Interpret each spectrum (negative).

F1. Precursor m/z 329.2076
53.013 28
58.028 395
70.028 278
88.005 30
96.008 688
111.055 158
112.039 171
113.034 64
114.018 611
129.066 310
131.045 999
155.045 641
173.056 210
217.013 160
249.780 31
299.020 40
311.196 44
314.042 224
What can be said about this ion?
Ion C16H29N2O5-, likely [M-H]- of C16H30N2O5; structure open.

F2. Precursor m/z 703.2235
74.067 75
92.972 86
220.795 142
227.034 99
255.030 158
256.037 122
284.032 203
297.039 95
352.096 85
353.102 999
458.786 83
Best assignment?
The ion is C34H39O16-.

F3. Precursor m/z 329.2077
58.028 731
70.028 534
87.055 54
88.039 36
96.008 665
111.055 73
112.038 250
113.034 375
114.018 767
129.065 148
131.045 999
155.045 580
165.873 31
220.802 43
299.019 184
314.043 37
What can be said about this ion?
Ion C16H29N2O5-, likely [M-H]- of C16H30N2O5; structure open.

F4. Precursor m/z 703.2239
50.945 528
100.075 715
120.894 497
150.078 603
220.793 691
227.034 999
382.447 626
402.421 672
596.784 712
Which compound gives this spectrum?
The ion is C34H39O16-. A better scan would help confirm this. Some main peaks are unassigned, so the spectrum may be mixed.

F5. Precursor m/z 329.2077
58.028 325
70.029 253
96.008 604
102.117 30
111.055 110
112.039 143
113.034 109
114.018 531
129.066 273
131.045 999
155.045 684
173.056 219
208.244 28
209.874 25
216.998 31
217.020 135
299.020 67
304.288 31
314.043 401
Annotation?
Ion C16H29N2O5-, likely [M-H]- of C16H30N2O5; structure open.

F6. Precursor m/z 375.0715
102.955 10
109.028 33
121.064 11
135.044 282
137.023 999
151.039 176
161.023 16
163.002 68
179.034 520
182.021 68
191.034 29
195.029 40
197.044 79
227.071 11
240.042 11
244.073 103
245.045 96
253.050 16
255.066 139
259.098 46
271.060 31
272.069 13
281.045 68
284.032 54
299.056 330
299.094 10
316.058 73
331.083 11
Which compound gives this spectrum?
Tentatively COCc1c(O)c(C(=O)O)c(C)c2c1OC(=O)c1c(C)cc(O)c(O)c1O2 (C18H16O9, [M-H]-).

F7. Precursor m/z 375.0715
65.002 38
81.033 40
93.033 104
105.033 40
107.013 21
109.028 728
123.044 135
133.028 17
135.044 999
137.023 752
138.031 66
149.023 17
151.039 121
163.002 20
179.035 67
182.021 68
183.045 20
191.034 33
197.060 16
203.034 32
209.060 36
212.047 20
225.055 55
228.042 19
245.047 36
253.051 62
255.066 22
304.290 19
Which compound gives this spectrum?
Ion C18H15O9-, likely [M-H]- of C18H16O9; structure open.

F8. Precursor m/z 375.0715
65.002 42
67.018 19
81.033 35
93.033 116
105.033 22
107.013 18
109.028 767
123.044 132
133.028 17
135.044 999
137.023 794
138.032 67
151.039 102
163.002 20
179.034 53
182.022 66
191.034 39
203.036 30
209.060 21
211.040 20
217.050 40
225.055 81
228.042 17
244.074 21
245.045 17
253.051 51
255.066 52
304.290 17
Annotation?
Ion C18H15O9-, likely [M-H]- of C18H16O9; structure open.

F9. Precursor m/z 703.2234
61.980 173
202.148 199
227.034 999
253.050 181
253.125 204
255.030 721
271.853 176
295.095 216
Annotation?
The ion is C34H39O16-. A better scan would help confirm this.

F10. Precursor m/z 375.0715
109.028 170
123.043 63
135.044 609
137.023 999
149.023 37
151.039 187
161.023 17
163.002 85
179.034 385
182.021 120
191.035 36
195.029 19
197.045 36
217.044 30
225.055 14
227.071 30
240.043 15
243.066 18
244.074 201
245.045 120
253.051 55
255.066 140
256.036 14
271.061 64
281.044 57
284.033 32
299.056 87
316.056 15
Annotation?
Tentatively COCc1c(O)c(C(=O)O)c(C)c2c1OC(=O)c1c(C)cc(O)c(O)c1O2 (C18H16O9, [M-H]-).

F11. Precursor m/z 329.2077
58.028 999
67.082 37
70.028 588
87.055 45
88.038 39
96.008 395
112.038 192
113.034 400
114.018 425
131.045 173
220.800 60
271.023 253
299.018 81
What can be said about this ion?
Ion C16H29N2O5-, likely [M-H]- of C16H30N2O5; structure open.

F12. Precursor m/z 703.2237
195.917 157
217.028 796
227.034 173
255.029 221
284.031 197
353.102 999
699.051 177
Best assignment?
The ion is C34H39O16-. A better scan would help confirm this.

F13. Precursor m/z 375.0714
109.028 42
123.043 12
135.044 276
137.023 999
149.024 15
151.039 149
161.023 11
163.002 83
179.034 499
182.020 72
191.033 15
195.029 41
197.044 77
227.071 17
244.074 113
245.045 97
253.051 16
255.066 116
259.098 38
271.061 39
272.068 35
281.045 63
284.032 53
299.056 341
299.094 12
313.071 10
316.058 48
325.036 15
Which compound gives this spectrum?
Tentatively COCc1c(O)c(C(=O)O)c(C)c2c1OC(=O)c1c(C)cc(O)c(O)c1O2 (C18H16O9, [M-H]-).

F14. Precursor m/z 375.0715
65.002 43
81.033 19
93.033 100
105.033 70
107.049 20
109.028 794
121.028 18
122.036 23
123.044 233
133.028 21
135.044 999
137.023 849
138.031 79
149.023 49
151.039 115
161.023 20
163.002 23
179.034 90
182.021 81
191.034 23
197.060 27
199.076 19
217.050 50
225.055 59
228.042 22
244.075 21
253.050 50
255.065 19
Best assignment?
Ion C18H15O9-, likely [M-H]- of C18H16O9; structure open.

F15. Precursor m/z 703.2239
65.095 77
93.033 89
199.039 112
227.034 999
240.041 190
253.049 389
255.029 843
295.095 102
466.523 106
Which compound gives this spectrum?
The ion is C34H39O16-. A better scan would help confirm this.
